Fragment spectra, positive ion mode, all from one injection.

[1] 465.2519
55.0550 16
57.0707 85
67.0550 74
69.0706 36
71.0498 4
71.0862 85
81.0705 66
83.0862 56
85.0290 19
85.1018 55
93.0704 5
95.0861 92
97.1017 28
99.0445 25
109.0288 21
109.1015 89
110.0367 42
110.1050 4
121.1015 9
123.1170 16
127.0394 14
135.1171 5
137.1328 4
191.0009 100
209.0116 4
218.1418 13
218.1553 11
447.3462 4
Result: By mass alone: 127.0394 C6H7O3+, 109.1015 C8H13+, 109.0288 C6H5O2+, 99.0445 C5H7O2+, 97.1017 C7H13+, 95.0861 C7H11+, 85.1018 C6H13+, 85.0290 C4H5O2+, 83.0862 C6H11+, 81.0705 C6H9+, 71.0862 C5H11+, 69.0706 C5H9+, 67.0550 C5H7+, 57.0707 C4H9+, 55.0550 C4H7+.

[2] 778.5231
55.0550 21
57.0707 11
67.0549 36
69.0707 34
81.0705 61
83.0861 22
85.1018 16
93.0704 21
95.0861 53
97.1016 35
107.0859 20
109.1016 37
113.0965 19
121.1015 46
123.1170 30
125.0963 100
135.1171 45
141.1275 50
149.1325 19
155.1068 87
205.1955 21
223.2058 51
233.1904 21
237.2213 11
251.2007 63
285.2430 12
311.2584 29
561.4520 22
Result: By mass alone: 113.0965 C7H13O+, 109.1016 C8H13+, 107.0859 C8H11+, 97.1016 C7H13+, 95.0861 C7H11+, 93.0704 C7H9+, 85.1018 C6H13+, 83.0861 C6H11+, 81.0705 C6H9+, 69.0707 C5H9+, 67.0549 C5H7+.

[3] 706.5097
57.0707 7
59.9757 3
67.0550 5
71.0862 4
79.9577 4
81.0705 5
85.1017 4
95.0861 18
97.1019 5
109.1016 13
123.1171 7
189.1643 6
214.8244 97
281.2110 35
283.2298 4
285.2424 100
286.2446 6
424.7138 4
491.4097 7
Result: Tentative composition C37H72NO11+.

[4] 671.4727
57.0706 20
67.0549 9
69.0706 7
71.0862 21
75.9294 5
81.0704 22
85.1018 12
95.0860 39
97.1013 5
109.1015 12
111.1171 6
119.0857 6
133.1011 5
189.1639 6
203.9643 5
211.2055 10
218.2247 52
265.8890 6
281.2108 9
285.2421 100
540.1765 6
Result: Tentative composition C37H67O10+. This ion alone may not settle the call.

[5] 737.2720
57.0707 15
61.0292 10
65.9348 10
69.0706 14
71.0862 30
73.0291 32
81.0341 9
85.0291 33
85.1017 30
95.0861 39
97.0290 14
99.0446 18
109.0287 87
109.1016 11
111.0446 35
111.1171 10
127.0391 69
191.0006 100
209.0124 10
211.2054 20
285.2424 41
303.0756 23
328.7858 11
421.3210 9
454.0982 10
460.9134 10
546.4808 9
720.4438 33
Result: By mass alone: 111.1171 C8H15+, 111.0446 C6H7O2+, 109.1016 C8H13+, 109.0287 C6H5O2+, 99.0446 C5H7O2+, 97.0290 C5H5O2+, 95.0861 C7H11+, 85.1017 C6H13+, 85.0291 C4H5O2+, 81.0341 C5H5O+, 73.0291 C3H5O2+, 71.0862 C5H11+, 69.0706 C5H9+, 61.0292 C2H5O2+.

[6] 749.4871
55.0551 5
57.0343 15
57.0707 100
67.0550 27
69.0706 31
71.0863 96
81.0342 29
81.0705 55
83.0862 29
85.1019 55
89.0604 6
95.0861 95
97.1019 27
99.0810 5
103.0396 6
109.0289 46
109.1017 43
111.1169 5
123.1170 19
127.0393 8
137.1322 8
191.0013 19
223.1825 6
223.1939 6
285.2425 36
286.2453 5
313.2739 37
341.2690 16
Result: Tentative composition C39H73O11S+. This ion alone may not settle the call. (p = 0.72).
Fragment ions: 55.0551 C4H7+; 57.0343 C3H5O+; 57.0707 C4H9+; 67.0550 C5H7+; 69.0706 C5H9+; 71.0863 C5H11+; 81.0342 C5H5O+; 81.0705 C6H9+; 83.0862 C6H11+; 85.1019 C6H13+; 95.0861 C7H11+; 97.1019 C7H13+; 99.0810 C6H11O+; 103.0396 C4H7O3+; 109.0289 C6H5O2+; 109.1017 C8H13+; 111.1169 C8H15+; 127.0393 C6H7O3+; 191.0013 C6H7O5S+

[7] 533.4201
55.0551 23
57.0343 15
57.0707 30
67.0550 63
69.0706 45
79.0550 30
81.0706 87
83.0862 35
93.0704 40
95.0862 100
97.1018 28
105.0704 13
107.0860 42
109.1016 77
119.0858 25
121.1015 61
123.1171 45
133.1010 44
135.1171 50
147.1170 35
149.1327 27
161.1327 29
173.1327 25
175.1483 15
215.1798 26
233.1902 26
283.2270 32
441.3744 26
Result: Tentative composition C33H57O5+.
Fragment ions: 55.0551 C4H7+; 57.0343 C3H5O+; 57.0707 C4H9+; 67.0550 C5H7+; 69.0706 C5H9+; 79.0550 C6H7+; 81.0706 C6H9+; 83.0862 C6H11+; 93.0704 C7H9+; 95.0862 C7H11+; 97.1018 C7H13+; 105.0704 C8H9+; 107.0860 C8H11+; 109.1016 C8H13+; 119.0858 C9H11+; 133.1010 C10H13+; 147.1170 C11H15+; 149.1327 C11H17+; 161.1327 C12H17+; 173.1327 C13H17+; 175.1483 C13H19+; 215.1798 C16H23+; 441.3744 C30H49O2+ (loss of C3H8O3)

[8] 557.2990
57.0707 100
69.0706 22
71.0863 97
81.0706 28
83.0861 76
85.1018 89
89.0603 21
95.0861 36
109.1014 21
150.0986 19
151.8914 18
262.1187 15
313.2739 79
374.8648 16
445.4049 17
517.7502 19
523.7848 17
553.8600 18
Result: Tentatively the lipid SQMG 16:0 (C25H48O11S, [M+H]+). (p = 0.52).
Fragment ions: 57.0707 C4H9+; 69.0706 C5H9+; 71.0863 C5H11+; 81.0706 C6H9+; 83.0861 C6H11+; 85.1018 C6H13+; 89.0603 C4H9O2+; 95.0861 C7H11+; 109.1014 C8H13+

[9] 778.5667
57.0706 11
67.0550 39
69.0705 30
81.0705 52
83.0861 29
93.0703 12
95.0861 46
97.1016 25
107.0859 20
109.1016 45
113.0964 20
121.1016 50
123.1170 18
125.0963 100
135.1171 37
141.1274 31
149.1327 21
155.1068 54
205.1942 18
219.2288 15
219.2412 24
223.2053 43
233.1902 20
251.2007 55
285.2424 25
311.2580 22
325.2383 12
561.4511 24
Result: By mass alone: 125.0963 C8H13O+, 113.0964 C7H13O+, 109.1016 C8H13+, 107.0859 C8H11+, 97.1016 C7H13+, 95.0861 C7H11+, 93.0703 C7H9+, 83.0861 C6H11+, 81.0705 C6H9+, 69.0705 C5H9+, 67.0550 C5H7+, 57.0706 C4H9+.

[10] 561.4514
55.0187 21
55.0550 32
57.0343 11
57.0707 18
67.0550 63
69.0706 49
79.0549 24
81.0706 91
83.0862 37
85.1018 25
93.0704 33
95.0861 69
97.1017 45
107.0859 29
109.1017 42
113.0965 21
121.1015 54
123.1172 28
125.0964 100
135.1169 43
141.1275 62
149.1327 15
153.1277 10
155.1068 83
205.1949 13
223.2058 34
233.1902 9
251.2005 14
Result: Tentative composition C35H61O5+.
Fragment ions: 55.0187 C3H3O+; 55.0550 C4H7+; 57.0343 C3H5O+; 57.0707 C4H9+; 67.0550 C5H7+; 69.0706 C5H9+; 79.0549 C6H7+; 81.0706 C6H9+; 83.0862 C6H11+; 85.1018 C6H13+; 93.0704 C7H9+; 95.0861 C7H11+; 97.1017 C7H13+; 107.0859 C8H11+; 109.1017 C8H13+; 113.0965 C7H13O+; 125.0964 C8H13O+; 141.1275 C9H17O+; 149.1327 C11H17+; 153.1277 C10H17O+; 155.1068 C9H15O2+

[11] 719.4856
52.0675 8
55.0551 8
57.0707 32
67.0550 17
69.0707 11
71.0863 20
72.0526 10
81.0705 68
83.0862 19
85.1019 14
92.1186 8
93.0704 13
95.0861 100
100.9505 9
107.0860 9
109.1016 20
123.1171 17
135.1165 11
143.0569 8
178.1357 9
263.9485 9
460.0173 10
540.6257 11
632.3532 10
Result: By mass alone: 109.1016 C8H13+, 107.0860 C8H11+, 95.0861 C7H11+, 93.0704 C7H9+, 85.1019 C6H13+, 83.0862 C6H11+, 81.0705 C6H9+, 71.0863 C5H11+, 69.0707 C5H9+, 67.0550 C5H7+.

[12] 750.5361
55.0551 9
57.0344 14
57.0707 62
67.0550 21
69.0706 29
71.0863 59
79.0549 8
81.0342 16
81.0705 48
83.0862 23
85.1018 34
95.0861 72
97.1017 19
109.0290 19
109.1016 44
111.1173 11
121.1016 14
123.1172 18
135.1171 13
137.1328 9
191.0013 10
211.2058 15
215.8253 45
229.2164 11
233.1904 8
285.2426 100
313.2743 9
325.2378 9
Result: By mass alone: 137.1328 C10H17+, 111.1173 C8H15+, 109.1016 C8H13+, 109.0290 C6H5O2+, 97.1017 C7H13+, 95.0861 C7H11+, 85.1018 C6H13+, 83.0862 C6H11+, 81.0705 C6H9+, 81.0342 C5H5O+, 79.0549 C6H7+, 71.0863 C5H11+, 69.0706 C5H9+, 67.0550 C5H7+.

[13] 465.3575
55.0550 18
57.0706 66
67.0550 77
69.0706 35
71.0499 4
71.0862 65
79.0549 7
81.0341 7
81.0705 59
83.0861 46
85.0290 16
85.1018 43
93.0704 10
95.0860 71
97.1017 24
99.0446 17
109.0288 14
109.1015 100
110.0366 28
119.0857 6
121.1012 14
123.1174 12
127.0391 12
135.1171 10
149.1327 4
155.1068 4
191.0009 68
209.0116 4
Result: Tentative composition C28H49O5+. The call may need more than this one scan. (p = 0.74).
Fragment ions: 55.0550 C4H7+; 57.0706 C4H9+; 67.0550 C5H7+; 69.0706 C5H9+; 71.0862 C5H11+; 79.0549 C6H7+; 81.0341 C5H5O+; 81.0705 C6H9+; 83.0861 C6H11+; 85.0290 C4H5O2+; 85.1018 C6H13+; 93.0704 C7H9+; 95.0860 C7H11+; 97.1017 C7H13+; 99.0446 C5H7O2+; 109.0288 C6H5O2+; 109.1015 C8H13+; 110.0366 C6H6O2+•; 119.0857 C9H11+; 127.0391 C6H7O3+; 149.1327 C11H17+

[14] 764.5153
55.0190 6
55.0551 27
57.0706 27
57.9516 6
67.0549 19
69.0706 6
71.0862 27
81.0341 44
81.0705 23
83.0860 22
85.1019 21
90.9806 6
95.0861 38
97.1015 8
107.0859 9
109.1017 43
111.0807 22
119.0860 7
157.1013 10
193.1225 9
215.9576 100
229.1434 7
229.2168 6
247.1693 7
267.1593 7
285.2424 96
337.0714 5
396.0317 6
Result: By mass alone: 119.0860 C9H11+, 111.0807 C7H11O+, 109.1017 C8H13+, 107.0859 C8H11+, 97.1015 C7H13+, 95.0861 C7H11+, 85.1019 C6H13+, 83.0860 C6H11+, 81.0705 C6H9+, 81.0341 C5H5O+, 71.0862 C5H11+, 69.0706 C5H9+, 67.0549 C5H7+, 57.0706 C4H9+.

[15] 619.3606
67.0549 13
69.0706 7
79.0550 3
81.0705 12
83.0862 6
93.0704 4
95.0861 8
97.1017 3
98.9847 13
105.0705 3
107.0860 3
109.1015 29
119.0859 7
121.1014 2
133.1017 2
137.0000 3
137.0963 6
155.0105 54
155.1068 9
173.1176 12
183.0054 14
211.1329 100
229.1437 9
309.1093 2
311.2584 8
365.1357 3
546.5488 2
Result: By mass alone: 119.0859 C9H11+, 109.1015 C8H13+, 95.0861 C7H11+, 83.0862 C6H11+, 81.0705 C6H9+, 69.0706 C5H9+, 67.0549 C5H7+.

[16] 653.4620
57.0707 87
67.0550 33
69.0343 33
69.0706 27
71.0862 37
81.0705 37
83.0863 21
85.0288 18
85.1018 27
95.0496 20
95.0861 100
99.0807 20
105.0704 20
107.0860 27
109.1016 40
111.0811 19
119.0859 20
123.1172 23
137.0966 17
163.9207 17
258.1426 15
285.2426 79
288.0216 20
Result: Tentative composition C37H65O9+. (p = 0.70).
Fragment ions: 57.0707 C4H9+; 67.0550 C5H7+; 69.0343 C4H5O+; 69.0706 C5H9+; 71.0862 C5H11+; 81.0705 C6H9+; 83.0863 C6H11+; 85.0288 C4H5O2+; 85.1018 C6H13+; 95.0496 C6H7O+; 95.0861 C7H11+; 99.0807 C6H11O+; 105.0704 C8H9+; 107.0860 C8H11+; 109.1016 C8H13+; 111.0811 C7H11O+; 119.0859 C9H11+; 137.0966 C9H13O+; 258.1426 C20H18+•

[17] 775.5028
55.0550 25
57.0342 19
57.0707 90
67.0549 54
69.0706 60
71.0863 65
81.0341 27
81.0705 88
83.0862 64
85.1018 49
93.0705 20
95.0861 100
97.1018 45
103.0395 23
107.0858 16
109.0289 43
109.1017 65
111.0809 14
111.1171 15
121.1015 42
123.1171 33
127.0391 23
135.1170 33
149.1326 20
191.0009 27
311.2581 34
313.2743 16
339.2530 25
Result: By mass alone: 111.1171 C8H15+, 111.0809 C7H11O+, 109.1017 C8H13+, 109.0289 C6H5O2+, 107.0858 C8H11+, 103.0395 C4H7O3+, 97.1018 C7H13+, 95.0861 C7H11+, 93.0705 C7H9+, 85.1018 C6H13+, 83.0862 C6H11+, 81.0705 C6H9+, 81.0341 C5H5O+, 71.0863 C5H11+, 69.0706 C5H9+, 67.0549 C5H7+, 57.0707 C4H9+, 57.0342 C3H5O+.

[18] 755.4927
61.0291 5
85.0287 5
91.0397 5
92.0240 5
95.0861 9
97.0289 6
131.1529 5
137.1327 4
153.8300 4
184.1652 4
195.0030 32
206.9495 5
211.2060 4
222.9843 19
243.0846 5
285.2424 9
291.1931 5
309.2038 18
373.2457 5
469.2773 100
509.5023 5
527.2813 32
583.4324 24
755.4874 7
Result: By mass alone: 97.0289 C5H5O2+, 95.0861 C7H11+, 91.0397 C3H7O3+.

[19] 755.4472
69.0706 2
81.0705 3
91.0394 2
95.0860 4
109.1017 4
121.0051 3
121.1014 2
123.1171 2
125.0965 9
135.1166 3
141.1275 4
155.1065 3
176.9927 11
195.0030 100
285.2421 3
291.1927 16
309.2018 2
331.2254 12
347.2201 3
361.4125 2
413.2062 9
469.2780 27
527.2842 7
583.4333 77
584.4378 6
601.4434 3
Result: Tentative composition C38H69NaO11P+.
Fragment ions: 95.0860 C7H11+; 125.0965 C8H13O+; 176.9927 C3H7NaO5P+; 195.0030 C3H9NaO6P+; 331.2254 C19H32NaO3+
